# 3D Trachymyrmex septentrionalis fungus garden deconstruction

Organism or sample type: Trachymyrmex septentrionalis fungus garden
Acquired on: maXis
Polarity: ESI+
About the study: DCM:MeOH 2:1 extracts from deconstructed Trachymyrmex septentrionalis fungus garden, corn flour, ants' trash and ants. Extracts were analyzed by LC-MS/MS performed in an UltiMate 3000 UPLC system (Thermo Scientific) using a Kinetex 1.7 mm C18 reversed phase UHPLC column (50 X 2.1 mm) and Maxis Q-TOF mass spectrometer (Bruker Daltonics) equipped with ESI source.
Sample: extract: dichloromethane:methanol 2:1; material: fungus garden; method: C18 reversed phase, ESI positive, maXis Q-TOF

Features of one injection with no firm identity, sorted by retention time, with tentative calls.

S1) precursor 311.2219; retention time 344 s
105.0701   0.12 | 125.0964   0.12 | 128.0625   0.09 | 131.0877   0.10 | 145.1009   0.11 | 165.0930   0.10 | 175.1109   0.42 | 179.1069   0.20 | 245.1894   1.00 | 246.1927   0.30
Likely formula C18H30O4 ([M+H]+, ion C18H31O4+). (p = 0.77).
Peak assignments: m/z 105.0701 C8H9+; m/z 125.0964 C8H13O+; m/z 145.1009 C11H13+; m/z 179.1069 C11H15O2+; m/z 245.1894 C17H25O+ (loss of CH6O3)

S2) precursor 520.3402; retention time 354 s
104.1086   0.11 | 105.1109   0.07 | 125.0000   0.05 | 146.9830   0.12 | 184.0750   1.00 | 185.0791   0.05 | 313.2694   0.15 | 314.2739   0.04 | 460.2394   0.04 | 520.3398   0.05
A weak lead: LPC 18:2, C26H50NO7P, [M+H]+. This scan alone may not settle the call. (p = 0.51).
Peak assignments: m/z 125.0000 C2H6O4P+; m/z 184.0750 C5H15NO4P+; m/z 520.3398 C26H51NO7P+ precursor

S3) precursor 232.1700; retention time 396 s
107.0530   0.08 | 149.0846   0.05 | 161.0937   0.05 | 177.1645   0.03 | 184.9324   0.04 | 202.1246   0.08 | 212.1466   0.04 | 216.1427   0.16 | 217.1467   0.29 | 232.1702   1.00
Ion formula C15H22NO+; adduct and structure open. This scan alone may not settle the call. (p = 0.96).
Structure candidates for C15H23NO2 [M+H-H2O]+, most likely first: N,O-Desmethyltramadol, CN(C)CC1CCCCC1(O)c1cccc(O)c1 0.15; not listed 0.85
Peak assignments: m/z 149.0846 C9H11NO+•; m/z 177.1645 C13H21+ (loss of C2HNO); m/z 202.1246 C13H16NO+ (loss of C2H6); m/z 217.1467 C14H19NO+•; m/z 232.1702 C15H22NO+ precursor

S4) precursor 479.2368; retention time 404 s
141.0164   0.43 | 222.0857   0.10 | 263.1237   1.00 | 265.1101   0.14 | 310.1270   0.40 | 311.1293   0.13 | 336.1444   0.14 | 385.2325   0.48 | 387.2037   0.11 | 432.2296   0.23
Likely formula C22H36N2O8 ([M+Na]+, ion C22H36N2NaO8+). This scan alone may not settle the call. (p = 0.86).
Peak assignments: m/z 141.0164 C4H6NaO4+; m/z 310.1270 C13H21NNaO6+; m/z 387.2037 C19H31O8+ (loss of C3H5N2Na)

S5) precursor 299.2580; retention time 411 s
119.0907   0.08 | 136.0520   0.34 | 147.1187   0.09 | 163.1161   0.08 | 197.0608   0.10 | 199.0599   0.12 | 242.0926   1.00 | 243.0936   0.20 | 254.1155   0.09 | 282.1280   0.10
Best ion formula, uncertain: C18H35O3+. Much of the strong signal is not assigned to this ion.

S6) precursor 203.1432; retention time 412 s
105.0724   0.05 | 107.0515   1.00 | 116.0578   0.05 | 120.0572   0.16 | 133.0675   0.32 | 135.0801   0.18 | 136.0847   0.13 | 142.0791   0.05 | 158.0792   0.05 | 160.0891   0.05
Best ion formula, uncertain: C14H19O+. This scan alone may not settle the call. Much of the strong signal is not assigned to this ion.

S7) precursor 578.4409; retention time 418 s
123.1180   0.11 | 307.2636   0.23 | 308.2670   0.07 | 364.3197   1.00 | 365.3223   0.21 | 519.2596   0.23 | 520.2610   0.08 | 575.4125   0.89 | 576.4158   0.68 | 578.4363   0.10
Small ions: 123.1180 C9H15+. Formula: undetermined. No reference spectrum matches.

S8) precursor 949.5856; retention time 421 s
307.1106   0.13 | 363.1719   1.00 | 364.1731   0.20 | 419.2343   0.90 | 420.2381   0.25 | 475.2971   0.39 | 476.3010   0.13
Best ion formula, uncertain: C56H87O8P2+. (p = 0.68).
Structure candidates for C28H43O4P [2M+H]+, most likely first: bis(2,4-ditert-butylphenyl) hydrogen phosphate, CC(C)(C)c1ccc(OP(=O)(O)Oc2ccc(C(C)(C)C)cc2C(C)(C)C)c(C(C)(C)C)c1 0.30; not listed 0.70
Peak assignments: m/z 307.1106 C16H20O4P+

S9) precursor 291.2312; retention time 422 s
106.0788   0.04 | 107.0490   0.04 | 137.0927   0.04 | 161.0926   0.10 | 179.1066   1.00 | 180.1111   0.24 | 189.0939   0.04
Best ion formula, uncertain: C19H31O2+. This scan alone may not settle the call. (p = 0.70).
Structure candidates for C19H30O2 [M+H]+, most likely first: octyl 4-butylbenzoate, CCCCCCCCOC(=O)c1ccc(CCCC)cc1 0.08; octyl 4-tert-butylbenzoate, CCCCCCCCOC(=O)c1ccc(C(C)(C)C)cc1 0.05; not listed 0.87
Peak assignments: m/z 107.0490 C7H7O+; m/z 179.1066 C11H15O2+

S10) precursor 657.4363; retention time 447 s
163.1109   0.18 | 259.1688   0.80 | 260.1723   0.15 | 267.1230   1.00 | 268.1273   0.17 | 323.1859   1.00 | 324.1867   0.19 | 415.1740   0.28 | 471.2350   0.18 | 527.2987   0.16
[M+H]+ of C39H60O8; best candidate, uncertain: CC(C)(C)c1cc(CCC(=O)OCC(CO)(CO)COC(=O)CCc2cc(C(C)(C)C)c(O)c(C(C)(C)C)c2)cc(C(C)(C)C)c1O. Class: Benzene and substituted derivatives. (p = 0.63).
Structure candidates for C39H60O8 [M+H]+, most likely first: CC(C)(C)c1cc(CCC(=O)OCC(CO)(CO)COC(=O)CCc2cc(C(C)(C)C)c(O)c(C(C)(C)C)c2)cc(C(C)(C)C)c1O 0.63; CC(C)(C)c1cc(CCC(=O)OCC(C)(COC(=O)CCc2cc(C(C)(C)C)c(O)c(C(C)(C)C)c2)C(O)O)cc(C(C)(C)C)c1O 0.07; not listed 0.30
Peak assignments: m/z 259.1688 C17H23O2+; m/z 267.1230 C14H19O5+; m/z 323.1859 C18H27O5+; m/z 415.1740 C23H27O7+; m/z 527.2987 C31H43O7+

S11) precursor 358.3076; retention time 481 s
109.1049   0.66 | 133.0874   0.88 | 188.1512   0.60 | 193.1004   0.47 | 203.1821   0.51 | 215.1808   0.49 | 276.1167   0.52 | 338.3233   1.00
Ion formula C22H41NNaO+; adduct and structure open. This ion alone may not settle the call.

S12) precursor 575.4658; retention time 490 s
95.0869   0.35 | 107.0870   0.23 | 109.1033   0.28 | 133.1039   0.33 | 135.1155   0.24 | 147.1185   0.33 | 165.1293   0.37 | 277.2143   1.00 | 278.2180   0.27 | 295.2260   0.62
Best ion formula, uncertain: C36H63O5+. This scan alone may not settle the call.

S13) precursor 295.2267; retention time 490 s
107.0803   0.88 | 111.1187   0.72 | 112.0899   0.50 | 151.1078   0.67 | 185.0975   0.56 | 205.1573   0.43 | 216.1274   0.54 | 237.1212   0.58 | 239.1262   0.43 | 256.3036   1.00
Best ion formula, uncertain: C18H31O3+. Much of the strong signal is not assigned to this ion.

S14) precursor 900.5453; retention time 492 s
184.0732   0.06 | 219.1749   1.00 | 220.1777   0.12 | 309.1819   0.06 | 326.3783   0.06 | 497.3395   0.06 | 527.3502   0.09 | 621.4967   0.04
Best ion formula, uncertain: C50H78NO13+. (p = 0.59).
Peak assignments: m/z 219.1749 C15H23O+; m/z 326.3783 C22H48N+; m/z 621.4967 C34H69O9+

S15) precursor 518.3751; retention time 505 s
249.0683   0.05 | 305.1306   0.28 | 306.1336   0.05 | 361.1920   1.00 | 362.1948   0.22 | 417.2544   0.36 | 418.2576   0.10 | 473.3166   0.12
Formula candidates: C31H53NO3P+ (69% of fragment height). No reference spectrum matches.

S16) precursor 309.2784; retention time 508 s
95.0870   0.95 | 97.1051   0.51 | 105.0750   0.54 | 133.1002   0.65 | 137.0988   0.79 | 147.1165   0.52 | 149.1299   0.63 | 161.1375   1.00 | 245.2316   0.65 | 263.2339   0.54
Ion formula C20H37O2+; adduct and structure open. Much of the strong signal is not assigned to this ion.

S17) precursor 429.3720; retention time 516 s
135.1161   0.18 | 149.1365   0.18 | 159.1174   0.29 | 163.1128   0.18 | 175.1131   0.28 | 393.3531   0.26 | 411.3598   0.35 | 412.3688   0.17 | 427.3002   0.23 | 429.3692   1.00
Losses from the precursor: 2 H2O to 393.3531. Small ions: 163.1128 C11H15O+, 159.1174 C12H15+. Formula: undetermined. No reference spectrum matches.

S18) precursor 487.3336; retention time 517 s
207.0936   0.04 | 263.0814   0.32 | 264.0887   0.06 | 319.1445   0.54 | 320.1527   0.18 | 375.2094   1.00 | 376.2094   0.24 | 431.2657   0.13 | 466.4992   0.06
Best ion formula, uncertain: C30H48O3P+. This scan alone may not settle the call.

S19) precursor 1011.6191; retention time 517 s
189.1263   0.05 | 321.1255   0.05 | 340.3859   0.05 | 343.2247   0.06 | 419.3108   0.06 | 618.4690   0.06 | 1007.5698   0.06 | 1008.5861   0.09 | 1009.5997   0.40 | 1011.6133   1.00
Formula: undetermined. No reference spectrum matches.

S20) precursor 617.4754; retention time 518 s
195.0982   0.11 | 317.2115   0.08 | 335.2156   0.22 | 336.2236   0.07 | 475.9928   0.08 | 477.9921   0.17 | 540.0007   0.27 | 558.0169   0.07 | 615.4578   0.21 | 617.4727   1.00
Best ion formula, uncertain: C36H66NaO6+. This scan alone may not settle the call.

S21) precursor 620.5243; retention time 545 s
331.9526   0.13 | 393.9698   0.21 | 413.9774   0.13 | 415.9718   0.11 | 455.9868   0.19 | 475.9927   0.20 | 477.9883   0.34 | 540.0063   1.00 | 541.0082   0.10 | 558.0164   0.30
Best ion formula, uncertain: C38H70NO5+. Much of the strong signal is not assigned to this ion.

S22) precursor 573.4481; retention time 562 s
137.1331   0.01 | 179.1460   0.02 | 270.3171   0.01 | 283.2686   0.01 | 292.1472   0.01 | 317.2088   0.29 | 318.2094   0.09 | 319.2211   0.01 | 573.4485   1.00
Best ion formula, uncertain: C34H62NaO5+. This scan alone may not settle the call. (p = 0.74).
Peak assignments: m/z 137.1331 C10H17+; m/z 317.2088 C18H30NaO3+; m/z 573.4485 C34H62NaO5+ precursor

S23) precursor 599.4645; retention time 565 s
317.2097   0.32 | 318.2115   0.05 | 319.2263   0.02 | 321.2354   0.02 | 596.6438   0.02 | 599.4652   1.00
Best ion formula, uncertain: C36H64NaO5+. (p = 0.74).
Peak assignments: m/z 317.2097 C18H30NaO3+; m/z 599.4652 C36H64NaO5+ precursor

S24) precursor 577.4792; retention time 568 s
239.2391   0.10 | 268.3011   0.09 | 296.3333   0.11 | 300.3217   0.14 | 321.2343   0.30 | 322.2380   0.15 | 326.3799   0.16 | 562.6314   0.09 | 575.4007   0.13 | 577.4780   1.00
Formula: undetermined. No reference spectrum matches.

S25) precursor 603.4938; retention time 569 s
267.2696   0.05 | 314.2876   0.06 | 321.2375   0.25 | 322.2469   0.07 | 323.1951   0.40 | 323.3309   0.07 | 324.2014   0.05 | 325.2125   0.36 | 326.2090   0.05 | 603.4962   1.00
Best ion formula, uncertain: C36H68NaO5+.

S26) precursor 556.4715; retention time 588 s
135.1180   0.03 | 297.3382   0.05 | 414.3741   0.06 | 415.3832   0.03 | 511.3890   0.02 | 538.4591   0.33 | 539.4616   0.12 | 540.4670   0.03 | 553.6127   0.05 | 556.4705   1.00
Best ion formula, uncertain: C36H62NO3+.

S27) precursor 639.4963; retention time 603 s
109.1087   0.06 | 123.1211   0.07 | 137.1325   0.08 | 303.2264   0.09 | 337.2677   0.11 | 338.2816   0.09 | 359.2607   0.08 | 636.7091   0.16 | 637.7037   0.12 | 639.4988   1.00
Best ion formula, uncertain: C41H67O5+.

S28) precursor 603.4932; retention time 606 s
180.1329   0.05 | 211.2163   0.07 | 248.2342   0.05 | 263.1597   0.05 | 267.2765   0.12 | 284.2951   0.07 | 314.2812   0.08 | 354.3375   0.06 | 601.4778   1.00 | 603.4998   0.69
Best ion formula, uncertain: C38H67O5+. This scan alone may not settle the call.

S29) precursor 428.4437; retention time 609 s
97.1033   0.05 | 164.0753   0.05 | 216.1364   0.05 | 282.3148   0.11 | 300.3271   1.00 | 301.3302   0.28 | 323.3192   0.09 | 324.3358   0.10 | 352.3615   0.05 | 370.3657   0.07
Formula candidates: C27H58NO2+ (28% of fragment height). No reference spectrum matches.

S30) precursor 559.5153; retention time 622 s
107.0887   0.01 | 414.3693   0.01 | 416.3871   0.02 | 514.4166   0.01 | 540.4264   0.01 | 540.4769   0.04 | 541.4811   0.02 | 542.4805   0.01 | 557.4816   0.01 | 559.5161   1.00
Ion formula C34H68N2NaO2+; adduct and structure open. This ion alone may not settle the call.

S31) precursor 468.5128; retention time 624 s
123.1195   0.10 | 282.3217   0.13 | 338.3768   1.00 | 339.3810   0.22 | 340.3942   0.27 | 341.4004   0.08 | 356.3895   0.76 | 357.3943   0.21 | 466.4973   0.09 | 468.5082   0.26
Best ion formula, uncertain: C31H66NO+. This scan alone may not settle the call.

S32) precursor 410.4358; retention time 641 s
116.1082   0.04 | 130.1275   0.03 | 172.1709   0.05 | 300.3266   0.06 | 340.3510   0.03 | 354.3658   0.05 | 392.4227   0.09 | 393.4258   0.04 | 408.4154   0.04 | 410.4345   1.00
Best ion formula, uncertain: C27H56NO+.

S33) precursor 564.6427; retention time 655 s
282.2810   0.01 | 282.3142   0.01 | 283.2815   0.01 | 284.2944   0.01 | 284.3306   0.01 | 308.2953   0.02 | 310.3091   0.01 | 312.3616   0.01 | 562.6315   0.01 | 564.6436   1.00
Ion formula C39H82N+; adduct and structure open. This scan alone may not settle the call.

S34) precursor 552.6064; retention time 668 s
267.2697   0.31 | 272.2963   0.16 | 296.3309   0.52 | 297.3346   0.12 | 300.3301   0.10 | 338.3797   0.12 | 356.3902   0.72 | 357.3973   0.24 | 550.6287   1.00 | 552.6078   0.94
Best ion formula, uncertain: C37H78NO+. (p = 0.72).
Peak assignments: m/z 267.2697 C18H35O+; m/z 272.2963 C17H38NO+; m/z 296.3309 C20H42N+; m/z 338.3797 C23H48N+; m/z 356.3902 C23H50NO+; m/z 552.6078 C37H78NO+ precursor
